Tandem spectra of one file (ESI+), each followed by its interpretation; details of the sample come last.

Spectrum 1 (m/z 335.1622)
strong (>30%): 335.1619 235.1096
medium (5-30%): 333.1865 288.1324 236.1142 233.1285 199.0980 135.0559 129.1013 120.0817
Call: Best ion formula, uncertain: C17H23N2O5+. This scan alone may not settle the call. Observed at 3.1 min.

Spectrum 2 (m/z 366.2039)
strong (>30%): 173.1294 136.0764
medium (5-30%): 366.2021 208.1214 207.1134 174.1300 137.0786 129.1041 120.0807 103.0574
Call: C18H28N3O5+; most likely C18H27N3O5 as [M+H]+. No structure assigned. Estimated probability 0.91. Observed at 3.1 min.
Ranked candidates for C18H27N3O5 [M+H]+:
  5% Ala-Tyr-Leu, CC(C)CC(NC(=O)C(Cc1ccc(O)cc1)NC(=O)C(C)N)C(=O)O
  4% Ala-Tyr-Ile, CCC(C)C(NC(=O)C(Cc1ccc(O)cc1)NC(=O)C(C)N)C(=O)O
  4% Tyr-Ala-Leu, CC(C)CC(NC(=O)C(C)NC(=O)C(N)Cc1ccc(O)cc1)C(=O)O
  87% something else
Annotated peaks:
  366.2021 C18H28N3O5+ precursor
  207.1134 C11H15N2O2+
  173.1294 C8H17N2O2+
  136.0764 C8H10NO+
  120.0807 C8H10N+

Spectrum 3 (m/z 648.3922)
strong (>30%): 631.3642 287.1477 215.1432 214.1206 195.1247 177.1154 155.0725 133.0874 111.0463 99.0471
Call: Mass differences fit NH3 to 631.3642. Observed at 4.1 min.

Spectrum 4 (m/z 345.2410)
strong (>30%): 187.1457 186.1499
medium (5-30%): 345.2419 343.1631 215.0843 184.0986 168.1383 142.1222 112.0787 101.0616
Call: Unassigned. Observed at 3.3 min.

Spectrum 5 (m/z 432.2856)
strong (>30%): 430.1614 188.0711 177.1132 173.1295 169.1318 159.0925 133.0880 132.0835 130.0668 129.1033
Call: Low-mass fragments fit 129.1033 C6H13N2O+. Observed at 3.5 min.

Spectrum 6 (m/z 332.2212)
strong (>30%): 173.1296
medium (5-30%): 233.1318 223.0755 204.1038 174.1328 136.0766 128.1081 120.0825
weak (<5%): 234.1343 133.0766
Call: Best ion formula, uncertain: C20H30NO3+. Some main peaks are unassigned, so the spectrum may be mixed. Observed at 3.4 min.

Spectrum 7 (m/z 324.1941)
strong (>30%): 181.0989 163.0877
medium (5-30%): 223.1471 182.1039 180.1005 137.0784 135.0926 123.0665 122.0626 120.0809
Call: Best ion formula, uncertain: C21H26NO2+. This scan alone may not settle the call. Some main peaks are unassigned, so the spectrum may be mixed. Observed at 3.5 min.

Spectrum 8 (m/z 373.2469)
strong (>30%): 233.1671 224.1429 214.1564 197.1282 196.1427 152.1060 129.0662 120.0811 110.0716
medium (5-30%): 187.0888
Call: C17H33N4O5+; most likely C17H32N4O5 as [M+H]+. No structure assigned. This scan alone may not settle the call. Estimated probability 0.74. Observed at 3.1 min.
Annotated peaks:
  224.1429 C16H18N+
  197.1282 C10H17N2O2+
  196.1427 C10H18N3O+
  152.1060 C9H14NO+
  129.0662 C5H9N2O2+
  120.0811 C8H10N+
  110.0716 C5H8N3+

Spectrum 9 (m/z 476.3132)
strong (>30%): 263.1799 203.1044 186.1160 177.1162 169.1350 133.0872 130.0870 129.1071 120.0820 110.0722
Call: Best ion formula, uncertain: C26H42N3O5+. This scan alone may not settle the call. Observed at 3.7 min.

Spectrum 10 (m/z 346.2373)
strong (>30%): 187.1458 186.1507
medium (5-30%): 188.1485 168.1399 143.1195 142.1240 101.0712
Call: Best ion formula, uncertain: C21H32NO3+. This scan alone may not settle the call. Some main peaks are unassigned, so the spectrum may be mixed. Observed at 3.3 min.

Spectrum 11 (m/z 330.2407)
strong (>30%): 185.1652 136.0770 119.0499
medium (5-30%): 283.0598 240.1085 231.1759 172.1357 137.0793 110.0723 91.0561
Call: Best ion formula, uncertain: C16H32N3O4+. This scan alone may not settle the call. Observed at 3.1 min.

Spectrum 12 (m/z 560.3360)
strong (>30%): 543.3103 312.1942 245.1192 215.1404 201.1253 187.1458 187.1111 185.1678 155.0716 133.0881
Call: Mass differences fit NH3 to 543.3103. Observed at 3.8 min.

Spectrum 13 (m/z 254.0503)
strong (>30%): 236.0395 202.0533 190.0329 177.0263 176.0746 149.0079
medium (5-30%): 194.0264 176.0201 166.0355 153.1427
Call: Mass differences fit H2O to 236.0395, CH2O2 + H2O to 190.0329. Observed at 3.5 min.

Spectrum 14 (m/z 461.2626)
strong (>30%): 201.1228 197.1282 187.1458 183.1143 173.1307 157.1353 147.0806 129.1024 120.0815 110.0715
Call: Best ion formula, uncertain: C20H37N4O8+. The call may need more than this one scan. Estimated probability 0.61. Observed at 3.1 min.
Annotated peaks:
  201.1228 C9H17N2O3+
  197.1282 C10H17N2O2+
  173.1307 C13H17+
  147.0806 C10H11O+
  129.1024 C6H13N2O+
  120.0815 C8H10N+
  110.0715 C5H8N3+

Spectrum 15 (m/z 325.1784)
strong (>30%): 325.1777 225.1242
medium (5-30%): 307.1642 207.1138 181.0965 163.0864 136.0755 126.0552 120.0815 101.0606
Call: Best ion formula, uncertain: C16H25N2O5+. This scan alone may not settle the call. Estimated probability 0.73. Observed at 3.1 min.
Annotated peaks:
  325.1777 C16H25N2O5+ precursor
  307.1642 C16H23N2O4+
  225.1242 C11H17N2O3+
  207.1138 C11H15N2O2+
  181.0965 C9H13N2O2+
  163.0864 C9H11N2O+
  136.0755 C8H10NO+
  126.0552 C6H8NO2+
  120.0815 C8H10N+
  101.0606 C5H9O2+

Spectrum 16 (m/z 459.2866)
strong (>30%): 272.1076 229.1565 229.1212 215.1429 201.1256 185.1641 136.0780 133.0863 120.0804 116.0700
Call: Low-mass fragments fit 120.0804 C8H10N+, 116.0700 C5H10NO2+. Observed at 3.7 min.

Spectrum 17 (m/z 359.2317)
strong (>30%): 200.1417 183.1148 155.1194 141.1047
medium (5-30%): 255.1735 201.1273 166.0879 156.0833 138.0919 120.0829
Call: Best ion formula, uncertain: C16H31N4O5+. This scan alone may not settle the call. Observed at 3.4 min.

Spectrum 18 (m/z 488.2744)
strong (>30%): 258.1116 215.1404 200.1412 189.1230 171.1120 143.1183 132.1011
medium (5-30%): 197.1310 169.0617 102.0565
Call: Best ion formula, uncertain: C21H38N5O8+. This scan alone may not settle the call. Estimated probability 0.52. Observed at 3.0 min.
Annotated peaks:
  258.1116 C15H16NO3+
  200.1412 C14H18N+
  197.1310 C15H17+
  189.1230 C8H17N2O3+
  171.1120 C8H15N2O2+
  169.0617 C7H9N2O3+
  143.1183 C7H15N2O+
  132.1011 C6H14NO2+

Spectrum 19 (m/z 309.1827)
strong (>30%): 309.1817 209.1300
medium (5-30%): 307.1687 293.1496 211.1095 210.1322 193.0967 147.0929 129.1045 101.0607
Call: Best ion formula, uncertain: C16H25N2O4+. This scan alone may not settle the call. Observed at 3.1 min.

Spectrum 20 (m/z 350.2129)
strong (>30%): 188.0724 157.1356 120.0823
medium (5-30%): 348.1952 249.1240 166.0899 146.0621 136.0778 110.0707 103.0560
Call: Unassigned. Observed at 4.1 min.

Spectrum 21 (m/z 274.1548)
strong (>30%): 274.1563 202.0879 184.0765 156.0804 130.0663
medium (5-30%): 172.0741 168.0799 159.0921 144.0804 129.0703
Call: Low-mass fragments fit 156.0804 C11H10N+, 144.0804 C10H10N+, 129.0703 C10H9+. Observed at 3.1 min.

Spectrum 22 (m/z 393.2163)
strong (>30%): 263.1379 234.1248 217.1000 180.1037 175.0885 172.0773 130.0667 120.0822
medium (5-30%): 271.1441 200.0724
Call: Best ion formula, uncertain: C19H29N4O5+. This scan alone may not settle the call. Observed at 3.9 min.

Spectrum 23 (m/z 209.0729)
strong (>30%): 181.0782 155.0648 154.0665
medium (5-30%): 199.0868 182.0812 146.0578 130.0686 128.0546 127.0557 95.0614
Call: Mass differences fit CO to 181.0782. Observed at 3.2 min.

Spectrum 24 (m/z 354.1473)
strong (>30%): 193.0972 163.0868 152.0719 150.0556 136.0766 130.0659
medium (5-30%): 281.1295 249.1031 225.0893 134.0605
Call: C19H20N3O4+; most likely C19H19N3O4 as [M+H]+. No structure assigned. This scan alone may not settle the call. Estimated probability 0.78. Observed at 3.1 min.
Ranked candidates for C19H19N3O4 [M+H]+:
  33% Cc1ncc(CO)c(C2NC(C(=O)O)Cc3c2[nH]c2ccccc32)c1O
  7% Cc1ncc(CO)c(C=NC(Cc2c[nH]c3ccccc23)C(=O)O)c1O
  60% something else
Annotated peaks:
  281.1295 C17H17N2O2+
  249.1031 C16H13N2O+
  225.0893 C15H13O2+
  193.0972 C10H13N2O2+
  163.0868 C9H11N2O+
  150.0556 C8H8NO2+
  136.0766 C8H10NO+
  134.0605 C8H8NO+
  130.0659 C9H8N+

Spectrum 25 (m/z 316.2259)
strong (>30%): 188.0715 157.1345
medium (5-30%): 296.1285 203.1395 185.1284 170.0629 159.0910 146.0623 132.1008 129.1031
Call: Best ion formula, uncertain: C20H30NO2+. This scan alone may not settle the call. Some main peaks are unassigned, so the spectrum may be mixed. Observed at 3.5 min.

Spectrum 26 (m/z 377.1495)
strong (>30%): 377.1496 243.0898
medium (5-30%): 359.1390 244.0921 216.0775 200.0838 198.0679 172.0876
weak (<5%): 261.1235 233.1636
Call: Tentatively Riboflavin, Cc1cc2nc3c(=O)[nH]c(=O)nc-3n(CC(O)C(O)C(O)CO)c2cc1C (C17H20N4O6, [M+H]+). Estimated probability 0.63. Observed at 3.3 min.
Ranked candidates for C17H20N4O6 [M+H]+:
  63% Riboflavin, Cc1cc2nc3c(=O)[nH]c(=O)nc-3n(CC(O)C(O)C(O)CO)c2cc1C
  37% something else
Annotated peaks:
  261.1235 C14H17N2O3+
  233.1636 C14H21N2O+

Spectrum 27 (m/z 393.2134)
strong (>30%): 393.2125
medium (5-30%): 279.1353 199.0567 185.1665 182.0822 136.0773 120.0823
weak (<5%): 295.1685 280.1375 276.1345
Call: C19H29N4O5+; most likely C19H28N4O5 as [M+H]+. No structure assigned. Likely class: Polypeptides. This scan alone may not settle the call. Estimated probability 0.85. Observed at 3.2 min.
Annotated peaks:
  393.2125 C19H29N4O5+ precursor
  276.1345 C14H18N3O3+
  182.0822 C9H12NO3+

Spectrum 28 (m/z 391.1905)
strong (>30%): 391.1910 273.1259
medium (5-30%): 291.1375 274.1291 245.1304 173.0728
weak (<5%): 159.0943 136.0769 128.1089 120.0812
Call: Mass differences fit C6H10O4 to 245.1304. Low-mass fragments fit 120.0812 C8H10N+. Observed at 3.4 min.

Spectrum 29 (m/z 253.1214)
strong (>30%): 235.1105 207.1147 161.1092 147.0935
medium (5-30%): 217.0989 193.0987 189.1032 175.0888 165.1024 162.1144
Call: Candidate ion formulas, none certain: C9H21N2O4S+ 0.70; C10H22O5P+ 0.29. Top candidate: [M+H]+ of C9H20N2O4S. If C9H21N2O4S+: peaks explained: 235.1105 C9H19N2O3S+, 217.0989 C9H17N2O2S+, 207.1147 C8H19N2O2S+, 193.0987 C7H17N2O2S+, 175.0888 C7H15N2OS+, 165.1024 C9H13N2O+, 161.1092 C7H17N2S+, 147.0935 C6H15N2S+. Mass differences fit H2O to 235.1105, 2 H2O to 217.0989, CH2O2 to 207.1147, C2H4O2 to 193.0987. Observed at 3.7 min.

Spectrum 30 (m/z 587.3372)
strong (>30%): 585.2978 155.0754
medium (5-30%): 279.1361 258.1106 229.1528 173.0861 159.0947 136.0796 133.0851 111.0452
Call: Best ion formula, uncertain: C26H47N6O9+. This scan alone may not settle the call. Estimated probability 0.75. Observed at 4.0 min.
Annotated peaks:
  258.1106 C15H16NO3+
  133.0851 C6H13O3+

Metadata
Listed for the study as a whole: Homo sapiens, Rattus norvegicus
Acquired on: maXis
Preparation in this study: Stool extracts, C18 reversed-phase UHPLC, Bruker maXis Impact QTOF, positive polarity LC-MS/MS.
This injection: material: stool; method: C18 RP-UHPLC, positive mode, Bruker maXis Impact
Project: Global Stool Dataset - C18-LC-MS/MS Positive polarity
